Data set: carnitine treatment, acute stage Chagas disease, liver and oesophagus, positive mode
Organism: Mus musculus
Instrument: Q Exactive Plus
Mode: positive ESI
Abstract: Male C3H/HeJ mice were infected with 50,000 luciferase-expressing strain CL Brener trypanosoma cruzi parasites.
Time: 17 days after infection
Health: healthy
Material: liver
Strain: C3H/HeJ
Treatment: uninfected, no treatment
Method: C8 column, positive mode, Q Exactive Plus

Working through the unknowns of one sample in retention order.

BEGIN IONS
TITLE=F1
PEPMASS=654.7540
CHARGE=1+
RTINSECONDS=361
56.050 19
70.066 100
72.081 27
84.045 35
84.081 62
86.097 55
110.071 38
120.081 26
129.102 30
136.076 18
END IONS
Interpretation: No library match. No confident formula. Low-mass fragments fit 120.081 C8H10N+, 110.071 C5H8N3+, 86.097 C5H12N+, 84.081 C5H10N+, 84.045 C4H6NO+, 72.081 C4H10N+, 70.066 C4H8N+, 56.050 C3H6N+.

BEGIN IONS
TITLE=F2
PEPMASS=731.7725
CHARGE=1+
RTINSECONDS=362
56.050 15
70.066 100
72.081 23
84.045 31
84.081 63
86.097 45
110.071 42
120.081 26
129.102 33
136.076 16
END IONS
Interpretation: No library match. Ranked ion formulas (unconfirmed): C49H99N2O+, score 0.24. Low-mass fragments fit 120.081 C8H10N+, 110.071 C5H8N3+, 86.097 C5H12N+, 84.081 C5H10N+, 84.045 C4H6NO+, 72.081 C4H10N+, 70.066 C4H8N+, 56.050 C3H6N+.

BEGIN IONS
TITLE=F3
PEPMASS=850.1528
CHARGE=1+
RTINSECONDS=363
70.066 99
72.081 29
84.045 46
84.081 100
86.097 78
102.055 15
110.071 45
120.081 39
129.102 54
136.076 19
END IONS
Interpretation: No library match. No confident formula. Low-mass fragments fit 120.081 C8H10N+, 110.071 C5H8N3+, 102.055 C4H8NO2+, 86.097 C5H12N+, 84.081 C5H10N+, 84.045 C4H6NO+, 72.081 C4H10N+, 70.066 C4H8N+.

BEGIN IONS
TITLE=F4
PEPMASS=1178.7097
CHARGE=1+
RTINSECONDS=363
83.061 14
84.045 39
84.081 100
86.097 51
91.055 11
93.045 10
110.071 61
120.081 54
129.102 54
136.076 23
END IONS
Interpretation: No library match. No confident formula. Low-mass fragments fit 120.081 C8H10N+, 110.071 C5H8N3+, 93.045 C5H5N2+, 91.055 C7H7+, 86.097 C5H12N+, 84.081 C5H10N+, 84.045 C4H6NO+, 83.061 C4H7N2+.

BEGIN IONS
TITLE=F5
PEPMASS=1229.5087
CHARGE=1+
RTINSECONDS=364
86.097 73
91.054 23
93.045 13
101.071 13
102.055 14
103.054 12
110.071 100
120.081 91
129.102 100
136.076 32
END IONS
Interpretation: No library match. No confident formula. Low-mass fragments fit 120.081 C8H10N+, 110.071 C5H8N3+, 103.054 C8H7+, 102.055 C4H8NO2+, 101.071 C4H9N2O+, 93.045 C5H5N2+, 91.054 C7H7+, 86.097 C5H12N+.

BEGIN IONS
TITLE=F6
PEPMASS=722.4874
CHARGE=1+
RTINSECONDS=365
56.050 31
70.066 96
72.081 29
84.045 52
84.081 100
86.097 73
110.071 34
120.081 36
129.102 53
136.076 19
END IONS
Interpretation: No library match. No confident formula. Low-mass fragments fit 120.081 C8H10N+, 110.071 C5H8N3+, 86.097 C5H12N+, 84.081 C5H10N+, 84.045 C4H6NO+, 72.081 C4H10N+, 70.066 C4H8N+, 56.050 C3H6N+.

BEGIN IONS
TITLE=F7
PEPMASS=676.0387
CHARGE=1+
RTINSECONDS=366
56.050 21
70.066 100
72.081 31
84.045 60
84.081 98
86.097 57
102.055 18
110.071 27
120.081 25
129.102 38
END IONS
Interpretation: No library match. No confident formula. Low-mass fragments fit 120.081 C8H10N+, 110.071 C5H8N3+, 102.055 C4H8NO2+, 86.097 C5H12N+, 84.081 C5H10N+, 84.045 C4H6NO+, 72.081 C4H10N+, 70.066 C4H8N+, 56.050 C3H6N+.

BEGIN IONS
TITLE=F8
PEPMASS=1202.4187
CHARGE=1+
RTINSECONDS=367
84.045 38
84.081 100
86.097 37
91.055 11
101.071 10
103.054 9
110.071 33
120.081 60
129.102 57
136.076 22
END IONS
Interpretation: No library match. No confident formula. Low-mass fragments fit 120.081 C8H10N+, 110.071 C5H8N3+, 103.054 C8H7+, 101.071 C4H9N2O+, 91.055 C7H7+, 86.097 C5H12N+, 84.081 C5H10N+, 84.045 C4H6NO+.

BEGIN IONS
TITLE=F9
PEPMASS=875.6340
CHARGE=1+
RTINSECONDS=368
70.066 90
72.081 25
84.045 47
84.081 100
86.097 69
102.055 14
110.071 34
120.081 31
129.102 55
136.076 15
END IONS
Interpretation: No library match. No confident formula. Low-mass fragments fit 120.081 C8H10N+, 110.071 C5H8N3+, 102.055 C4H8NO2+, 86.097 C5H12N+, 84.081 C5H10N+, 84.045 C4H6NO+, 72.081 C4H10N+, 70.066 C4H8N+.

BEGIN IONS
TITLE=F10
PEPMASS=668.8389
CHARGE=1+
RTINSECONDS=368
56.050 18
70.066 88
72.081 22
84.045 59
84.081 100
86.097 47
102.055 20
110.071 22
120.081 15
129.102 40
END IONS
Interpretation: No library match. No confident formula. Low-mass fragments fit 120.081 C8H10N+, 110.071 C5H8N3+, 102.055 C4H8NO2+, 86.097 C5H12N+, 84.081 C5H10N+, 84.045 C4H6NO+, 72.081 C4H10N+, 70.066 C4H8N+, 56.050 C3H6N+.

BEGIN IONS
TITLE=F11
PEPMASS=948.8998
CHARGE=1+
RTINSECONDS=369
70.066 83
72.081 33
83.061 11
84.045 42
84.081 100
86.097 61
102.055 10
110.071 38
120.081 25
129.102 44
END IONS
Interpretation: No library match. No confident formula. Low-mass fragments fit 120.081 C8H10N+, 110.071 C5H8N3+, 102.055 C4H8NO2+, 86.097 C5H12N+, 84.081 C5H10N+, 84.045 C4H6NO+, 83.061 C4H7N2+, 72.081 C4H10N+, 70.066 C4H8N+.

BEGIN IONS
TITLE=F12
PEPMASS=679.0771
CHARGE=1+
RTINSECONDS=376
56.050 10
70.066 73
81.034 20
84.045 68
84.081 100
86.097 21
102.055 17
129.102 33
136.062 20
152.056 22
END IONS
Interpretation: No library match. No confident formula. Low-mass fragments fit 129.102 C6H13N2O+, 102.055 C4H8NO2+, 86.097 C5H12N+, 84.081 C5H10N+, 84.045 C4H6NO+, 81.034 C5H5O+, 70.066 C4H8N+, 56.050 C3H6N+.

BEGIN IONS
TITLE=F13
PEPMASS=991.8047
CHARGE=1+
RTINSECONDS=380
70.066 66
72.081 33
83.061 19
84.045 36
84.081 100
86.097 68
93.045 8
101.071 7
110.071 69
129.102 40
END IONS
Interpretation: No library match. No confident formula. Low-mass fragments fit 110.071 C5H8N3+, 101.071 C4H9N2O+, 93.045 C5H5N2+, 86.097 C5H12N+, 84.081 C5H10N+, 84.045 C4H6NO+, 83.061 C4H7N2+, 72.081 C4H10N+, 70.066 C4H8N+.
